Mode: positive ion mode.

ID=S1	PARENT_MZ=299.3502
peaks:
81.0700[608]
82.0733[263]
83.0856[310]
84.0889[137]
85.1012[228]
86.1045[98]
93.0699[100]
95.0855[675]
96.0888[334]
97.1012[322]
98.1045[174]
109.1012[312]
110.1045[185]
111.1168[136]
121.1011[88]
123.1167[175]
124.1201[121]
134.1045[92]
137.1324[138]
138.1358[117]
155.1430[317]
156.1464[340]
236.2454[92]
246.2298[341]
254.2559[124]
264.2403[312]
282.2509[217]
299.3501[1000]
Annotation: Ion formula probably C20H44N+. What was isolated is the M+1 isotope of that ion. Retention 10.6 min.

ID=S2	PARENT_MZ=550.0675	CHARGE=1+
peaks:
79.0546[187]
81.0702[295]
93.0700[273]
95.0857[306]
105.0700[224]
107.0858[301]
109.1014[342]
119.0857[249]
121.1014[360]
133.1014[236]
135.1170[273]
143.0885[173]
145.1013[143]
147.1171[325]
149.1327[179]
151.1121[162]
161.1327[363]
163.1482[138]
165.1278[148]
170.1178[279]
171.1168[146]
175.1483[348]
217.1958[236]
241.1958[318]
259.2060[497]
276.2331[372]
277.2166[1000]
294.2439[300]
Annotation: By mass alone: 171.1168 C13H15+, 170.1178 C9H16NO2+, 165.1278 C11H17O+, 163.1482 C12H19+, 161.1327 C12H17+, 151.1121 C10H15O+, 149.1327 C11H17+, 147.1171 C11H15+, 145.1013 C11H13+, 135.1170 C10H15+, 133.1014 C10H13+, 121.1014 C9H13+, 119.0857 C9H11+, 109.1014 C8H13+, 107.0858 C8H11+, 105.0700 C8H9+, 95.0857 C7H11+, 93.0700 C7H9+, 81.0702 C6H9+, 79.0546 C6H7+. Retention 11.0 min.

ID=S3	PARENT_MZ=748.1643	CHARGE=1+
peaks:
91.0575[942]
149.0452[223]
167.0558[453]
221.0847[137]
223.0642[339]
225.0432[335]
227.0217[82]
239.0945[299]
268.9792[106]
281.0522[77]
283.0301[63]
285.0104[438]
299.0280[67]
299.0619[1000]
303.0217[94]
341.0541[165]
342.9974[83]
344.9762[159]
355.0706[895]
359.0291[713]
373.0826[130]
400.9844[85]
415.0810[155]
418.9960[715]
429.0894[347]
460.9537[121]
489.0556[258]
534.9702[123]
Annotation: Likely siloxane background ion. (p = 0.95). Retention 12.4 min.

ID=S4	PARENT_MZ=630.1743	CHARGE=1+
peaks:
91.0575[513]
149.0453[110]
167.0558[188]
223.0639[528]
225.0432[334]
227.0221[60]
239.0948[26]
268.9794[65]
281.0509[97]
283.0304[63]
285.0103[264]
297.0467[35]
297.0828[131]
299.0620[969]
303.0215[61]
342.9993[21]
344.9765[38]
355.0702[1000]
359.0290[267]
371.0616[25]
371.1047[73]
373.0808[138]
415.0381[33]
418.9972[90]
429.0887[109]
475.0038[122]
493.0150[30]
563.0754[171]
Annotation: Likely siloxane background ion. (p = 0.95). Retention 11.1 min.

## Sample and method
Source given for the study: environmental samples
Instrument: Q Exactive
Preparation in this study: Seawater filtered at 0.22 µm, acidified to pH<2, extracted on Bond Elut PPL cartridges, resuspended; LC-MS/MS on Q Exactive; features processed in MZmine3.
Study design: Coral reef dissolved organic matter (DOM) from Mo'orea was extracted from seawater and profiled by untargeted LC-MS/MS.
Material: seawater DOM (PPL extract)
Method: Q Exactive LC-MS/MS, PPL extract
Setting: coral reef, Mo'orea
Dataset: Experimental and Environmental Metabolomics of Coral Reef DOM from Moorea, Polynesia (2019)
